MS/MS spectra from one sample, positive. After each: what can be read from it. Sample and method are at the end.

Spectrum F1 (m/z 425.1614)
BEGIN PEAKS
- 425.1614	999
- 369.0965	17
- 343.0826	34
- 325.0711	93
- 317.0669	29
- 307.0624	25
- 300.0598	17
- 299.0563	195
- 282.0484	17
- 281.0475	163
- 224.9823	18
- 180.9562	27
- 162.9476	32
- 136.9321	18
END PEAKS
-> Reads as metal adduct ion. Confidence 0.51. tR 4.5 min.

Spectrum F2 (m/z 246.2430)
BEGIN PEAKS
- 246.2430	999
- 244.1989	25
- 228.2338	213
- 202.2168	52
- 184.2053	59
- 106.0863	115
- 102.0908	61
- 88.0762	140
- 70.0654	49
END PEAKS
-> Assigned ions: 202.2168 C12H28NO+, 184.2053 C12H26N+. The ion is C14H32NO2+. Confidence 1.00. tR 4.6 min.

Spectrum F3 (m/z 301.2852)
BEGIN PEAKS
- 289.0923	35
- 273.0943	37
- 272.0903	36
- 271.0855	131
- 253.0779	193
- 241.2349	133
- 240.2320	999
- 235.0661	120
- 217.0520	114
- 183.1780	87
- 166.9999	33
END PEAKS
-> Likely lauramidopropyl dimethylamine oxide, CCCCCCCCCCCC(=O)NCCC[N+](C)(C)[O-] or a close isomer (C17H36N2O2, [M+H]+). This scan alone may not settle the call. Confidence 0.71. tR 5.3 min.
Chance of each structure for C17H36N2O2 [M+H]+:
  lauramidopropyl dimethylamine oxide, CCCCCCCCCCCC(=O)NCCC[N+](C)(C)[O-] (71%)
  other (29%)

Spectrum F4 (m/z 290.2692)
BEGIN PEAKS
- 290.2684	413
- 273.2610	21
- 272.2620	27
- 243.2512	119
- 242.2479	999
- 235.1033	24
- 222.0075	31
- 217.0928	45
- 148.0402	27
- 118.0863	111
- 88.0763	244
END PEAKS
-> Assigned ions: 242.2479 C15H32NO+, 118.0863 C5H12NO2+, 88.0763 C4H10NO+. Best ion formula, uncertain: C16H36NO3+. Confidence 0.50. tR 5.4 min.
Chance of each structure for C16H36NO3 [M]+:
  dodecyl-hydroxy-bis(2-hydroxyethyl)azanium, CCCCCCCCCCCC[N+](O)(CCO)CCO (43%)
  other (57%)

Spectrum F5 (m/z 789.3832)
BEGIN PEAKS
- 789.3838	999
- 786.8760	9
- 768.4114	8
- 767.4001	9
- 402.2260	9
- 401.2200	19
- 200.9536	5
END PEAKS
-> Best ion formula, uncertain: C44H54N4NaO8+. Another ion of the same compound would help confirm this. tR 5.7 min.

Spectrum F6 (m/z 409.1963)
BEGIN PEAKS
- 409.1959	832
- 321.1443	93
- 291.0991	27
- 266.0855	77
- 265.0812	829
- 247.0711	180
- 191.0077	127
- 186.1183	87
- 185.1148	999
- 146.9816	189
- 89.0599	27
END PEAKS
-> Fragments: 265.0812 C8H19NaO6P+, 185.1148 C8H18NaO3+. [M+Na]+ of C16H35O8P; best candidate, uncertain: bis[2-(2-butoxyethoxy)ethyl] hydrogen phosphate, CCCCOCCOCCOP(=O)(O)OCCOCCOCCCC. Likely class: Organic phosphoric acids and derivatives. Confidence 0.69. tR 4.5 min.
Chance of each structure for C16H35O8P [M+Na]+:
  bis[2-(2-butoxyethoxy)ethyl] hydrogen phosphate, CCCCOCCOCCOP(=O)(O)OCCOCCOCCCC (69%)
  other (31%)

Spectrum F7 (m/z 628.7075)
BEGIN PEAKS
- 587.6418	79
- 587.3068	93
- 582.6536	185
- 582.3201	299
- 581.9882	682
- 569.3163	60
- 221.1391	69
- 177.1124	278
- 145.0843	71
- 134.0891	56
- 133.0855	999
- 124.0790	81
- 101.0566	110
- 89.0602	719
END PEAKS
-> Small ions: 133.0855 C6H13O3+. Commonly read as 133.0855 (polyethylene glycol unit), though other structures fit. tR 4.4 min.

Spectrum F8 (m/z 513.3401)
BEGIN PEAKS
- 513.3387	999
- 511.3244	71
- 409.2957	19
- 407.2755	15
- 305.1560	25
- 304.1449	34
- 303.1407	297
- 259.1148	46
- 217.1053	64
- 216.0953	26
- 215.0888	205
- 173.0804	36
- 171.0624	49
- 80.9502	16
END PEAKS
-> Fragment formulas: 303.1407 C12H24NaO7+, 259.1148 C10H20NaO6+, 217.1053 C8H18NaO5+, 215.0888 C8H16NaO5+, 173.0804 C8H13O4+, 171.0624 C6H12NaO4+. Likely formula C26H50O8 ([M+Na]+, ion C26H50NaO8+). Confidence 0.77. tR 6.0 min.

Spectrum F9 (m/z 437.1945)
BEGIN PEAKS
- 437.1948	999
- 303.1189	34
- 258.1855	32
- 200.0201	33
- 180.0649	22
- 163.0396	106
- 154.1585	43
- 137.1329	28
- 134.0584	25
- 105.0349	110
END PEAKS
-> Best ion formula, uncertain: C24H30NaO6+. This scan alone may not settle the call. tR 5.8 min.

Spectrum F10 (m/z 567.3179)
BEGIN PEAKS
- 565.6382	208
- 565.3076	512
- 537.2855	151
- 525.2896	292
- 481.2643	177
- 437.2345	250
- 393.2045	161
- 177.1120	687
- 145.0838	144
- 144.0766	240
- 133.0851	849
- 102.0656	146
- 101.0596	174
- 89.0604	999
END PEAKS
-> Small ions: 144.0766 C5H10N3O2+, 102.0656 C3H8N3O+, 101.0596 C5H9O2+. tR 4.4 min.

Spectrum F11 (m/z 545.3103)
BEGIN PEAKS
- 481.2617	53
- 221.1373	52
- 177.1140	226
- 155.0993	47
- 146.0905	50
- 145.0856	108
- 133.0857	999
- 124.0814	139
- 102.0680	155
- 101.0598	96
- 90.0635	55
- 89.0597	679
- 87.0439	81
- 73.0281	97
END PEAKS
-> Small ions: 145.0856 C7H13O3+, 133.0857 C6H13O3+, 101.0598 C5H9O2+, 89.0597 C4H9O2+, 73.0281 C3H5O2+. Commonly read as 133.0857 (polyethylene glycol unit), 89.0597 (polyethylene glycol unit), though other structures fit. tR 4.4 min.

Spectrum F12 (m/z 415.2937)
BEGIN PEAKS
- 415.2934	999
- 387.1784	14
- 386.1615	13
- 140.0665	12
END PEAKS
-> The ion is C23H40N2NaO3+. Another ion of the same compound would help confirm this. tR 5.3 min.

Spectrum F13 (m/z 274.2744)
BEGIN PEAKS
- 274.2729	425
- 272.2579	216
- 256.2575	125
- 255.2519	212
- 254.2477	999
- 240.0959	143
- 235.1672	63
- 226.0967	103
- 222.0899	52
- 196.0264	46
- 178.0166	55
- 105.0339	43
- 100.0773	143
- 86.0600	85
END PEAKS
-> The ion is C16H36NO2+. This scan alone may not settle the call. tR 5.4 min.

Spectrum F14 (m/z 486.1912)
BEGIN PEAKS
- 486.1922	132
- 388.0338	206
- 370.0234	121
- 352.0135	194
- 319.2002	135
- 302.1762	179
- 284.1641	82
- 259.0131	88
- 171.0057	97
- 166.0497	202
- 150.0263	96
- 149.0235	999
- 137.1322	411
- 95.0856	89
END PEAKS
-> Small ions: 137.1322 C10H17+, 95.0856 C7H11+. tR 4.9 min.

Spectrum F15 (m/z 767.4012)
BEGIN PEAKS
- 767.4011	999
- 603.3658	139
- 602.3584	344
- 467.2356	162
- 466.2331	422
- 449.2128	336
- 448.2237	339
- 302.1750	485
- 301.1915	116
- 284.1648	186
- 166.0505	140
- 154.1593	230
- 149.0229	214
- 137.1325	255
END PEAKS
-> Fragments: 602.3584 C36H48N3O5+, 466.2331 C26H32N3O5+, 302.1750 C18H24NO3+, 154.1593 C10H20N+, 149.0229 C8H5O3+, 137.1325 C10H17+. Likely formula C44H54N4O8 ([M+H]+, ion C44H55N4O8+). Confidence 0.81. tR 5.7 min.

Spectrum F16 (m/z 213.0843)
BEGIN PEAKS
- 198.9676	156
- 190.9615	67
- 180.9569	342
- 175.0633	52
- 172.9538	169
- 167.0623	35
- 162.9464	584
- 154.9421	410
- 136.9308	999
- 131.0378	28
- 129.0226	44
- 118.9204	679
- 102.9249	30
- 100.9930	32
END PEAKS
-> Reads as inorganic or metal-containing ion. Confidence 0.80. tR 4.5 min.

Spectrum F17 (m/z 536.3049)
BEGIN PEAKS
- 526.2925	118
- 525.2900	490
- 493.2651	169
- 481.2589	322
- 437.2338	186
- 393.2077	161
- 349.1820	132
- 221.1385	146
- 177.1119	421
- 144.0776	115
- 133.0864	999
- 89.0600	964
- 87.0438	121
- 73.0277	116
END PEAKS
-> Best ion formula, uncertain: C23H47NNaO11+. Another ion of the same compound would help confirm this. Confidence 0.87. tR 4.4 min.

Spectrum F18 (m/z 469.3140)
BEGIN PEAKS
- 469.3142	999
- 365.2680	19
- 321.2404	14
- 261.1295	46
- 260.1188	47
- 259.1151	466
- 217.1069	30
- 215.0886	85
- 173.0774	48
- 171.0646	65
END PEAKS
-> Ranked ion formulas (unconfirmed): C24H46NaO7+ (score 0.49, explains 78%). tR 5.9 min.

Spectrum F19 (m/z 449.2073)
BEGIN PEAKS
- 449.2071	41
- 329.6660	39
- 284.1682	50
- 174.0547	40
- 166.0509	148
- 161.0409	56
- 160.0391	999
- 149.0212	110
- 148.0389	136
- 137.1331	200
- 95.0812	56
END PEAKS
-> Best ion formula, uncertain: C26H29N2O5+. This scan alone may not settle the call. Confidence 0.81. tR 5.8 min.

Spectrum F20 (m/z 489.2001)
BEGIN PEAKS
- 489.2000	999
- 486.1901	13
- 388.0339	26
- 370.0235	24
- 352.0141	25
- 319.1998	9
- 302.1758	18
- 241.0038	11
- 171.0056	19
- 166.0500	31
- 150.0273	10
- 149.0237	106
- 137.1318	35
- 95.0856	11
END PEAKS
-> Likely formula C26H30N2O6 ([M+Na]+, ion C26H30N2NaO6+). Another ion of the same compound would help confirm this. Confidence 0.87. tR 4.8 min.

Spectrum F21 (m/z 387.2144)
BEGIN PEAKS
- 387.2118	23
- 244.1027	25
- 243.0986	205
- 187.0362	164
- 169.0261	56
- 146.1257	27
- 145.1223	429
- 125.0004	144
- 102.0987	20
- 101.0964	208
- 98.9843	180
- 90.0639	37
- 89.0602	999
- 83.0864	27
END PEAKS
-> Likely bis[2-(2-butoxyethoxy)ethyl] hydrogen phosphate, CCCCOCCOCCOP(=O)(O)OCCOCCOCCCC (C16H35O8P, [M+H]+). Likely class: Organic phosphoric acids and derivatives. Confidence 0.70. tR 4.5 min.
Chance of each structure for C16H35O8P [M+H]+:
  bis[2-(2-butoxyethoxy)ethyl] hydrogen phosphate, CCCCOCCOCCOP(=O)(O)OCCOCCOCCCC (70%)
  other (30%)

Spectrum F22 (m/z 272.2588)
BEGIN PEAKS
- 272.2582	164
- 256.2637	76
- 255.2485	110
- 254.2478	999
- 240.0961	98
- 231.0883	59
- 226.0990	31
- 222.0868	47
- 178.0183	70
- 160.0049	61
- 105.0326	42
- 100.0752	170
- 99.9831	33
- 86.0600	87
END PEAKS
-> Neutral losses: H2O to 254.2478. Main product ions: 254.2478 C16H32NO+, 100.0752 C5H10NO+, 86.0600 C4H8NO+. Likely formula C16H33NO2 ([M+H]+, ion C16H34NO2+). Confidence 0.79. tR 5.4 min.
Chance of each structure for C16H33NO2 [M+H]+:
  CCCCCCCCCCCCN1CCOC(O)C1 (in silico) (11%)
  other (89%)

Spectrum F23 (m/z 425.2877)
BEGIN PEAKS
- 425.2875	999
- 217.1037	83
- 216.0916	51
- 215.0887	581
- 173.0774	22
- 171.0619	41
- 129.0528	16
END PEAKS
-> Fragment formulas: 217.1037 C8H18NaO5+, 215.0887 C8H16NaO5+. Likely formula C22H42O6 ([M+Na]+, ion C22H42NaO6+). Confidence 0.76. tR 5.9 min.

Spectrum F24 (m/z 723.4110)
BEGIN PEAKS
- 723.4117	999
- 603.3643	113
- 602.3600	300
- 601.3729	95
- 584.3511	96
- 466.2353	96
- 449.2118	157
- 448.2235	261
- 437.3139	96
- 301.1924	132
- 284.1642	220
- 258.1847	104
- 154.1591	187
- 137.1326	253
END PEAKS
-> Fragment formulas: 448.2235 C26H30N3O4+, 284.1642 C18H22NO2+, 137.1326 C10H17+. Likely formula C43H54N4O6 ([M+H]+, ion C43H55N4O6+). Confidence 0.75. tR 6.0 min.

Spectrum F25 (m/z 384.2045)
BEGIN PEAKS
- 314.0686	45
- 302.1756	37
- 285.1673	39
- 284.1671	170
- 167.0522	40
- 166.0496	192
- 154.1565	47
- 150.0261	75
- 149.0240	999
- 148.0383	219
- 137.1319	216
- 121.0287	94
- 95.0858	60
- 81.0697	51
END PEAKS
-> Small ions: 137.1319 C10H17+, 95.0858 C7H11+, 81.0697 C6H9+. tR 5.7 min.

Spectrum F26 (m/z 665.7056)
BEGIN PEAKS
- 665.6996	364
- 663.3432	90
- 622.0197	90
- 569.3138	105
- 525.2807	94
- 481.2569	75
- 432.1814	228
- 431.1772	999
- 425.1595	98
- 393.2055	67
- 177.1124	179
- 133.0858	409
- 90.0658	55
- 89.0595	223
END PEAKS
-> Small ions: 133.0858 C6H13O3+, 89.0595 C4H9O2+. Commonly read as 133.0858 (polyethylene glycol unit), 89.0595 (polyethylene glycol unit), though other structures fit. tR 4.4 min.

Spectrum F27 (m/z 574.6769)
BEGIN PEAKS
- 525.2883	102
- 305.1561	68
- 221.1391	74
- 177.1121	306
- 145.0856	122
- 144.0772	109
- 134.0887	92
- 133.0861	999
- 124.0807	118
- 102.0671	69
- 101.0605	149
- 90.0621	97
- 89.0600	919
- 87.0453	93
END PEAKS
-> Small ions: 145.0856 C7H13O3+, 133.0861 C6H13O3+, 89.0600 C4H9O2+. Commonly read as 133.0861 (polyethylene glycol unit), 89.0600 (polyethylene glycol unit), though other structures fit. tR 4.4 min.

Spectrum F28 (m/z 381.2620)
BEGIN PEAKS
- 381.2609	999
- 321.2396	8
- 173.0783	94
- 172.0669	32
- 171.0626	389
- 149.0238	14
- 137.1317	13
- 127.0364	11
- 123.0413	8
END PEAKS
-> Best ion formula, uncertain: C20H38NaO5+. Confidence 0.67. tR 5.9 min.

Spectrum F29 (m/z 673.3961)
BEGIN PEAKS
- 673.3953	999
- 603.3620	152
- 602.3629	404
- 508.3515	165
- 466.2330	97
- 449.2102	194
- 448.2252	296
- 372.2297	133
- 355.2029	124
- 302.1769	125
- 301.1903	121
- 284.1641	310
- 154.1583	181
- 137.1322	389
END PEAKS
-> Fragments: 508.3515 C31H46N3O3+, 466.2330 C26H32N3O5+, 301.1903 C18H25N2O2+, 284.1641 C18H22NO2+, 154.1583 C10H20N+, 137.1322 C10H17+. Best ion formula, uncertain: C39H53N4O6+. Confidence 0.64. tR 5.6 min.

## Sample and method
Source given for the study: Marine Sediment
MS platform: impact
Study design: Marine reef sediment samples were extracted with methanol and profiled by untargeted LC-MS/MS for a molecular networking survey. No experimental treatment groups are defined; samples are environmental sediments with solvent blanks and standard mixes.
Extract: 50% methanol
Material: marine reef sediment
Method: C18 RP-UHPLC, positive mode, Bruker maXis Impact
Study: SEED Sediment Samples Dec 2018
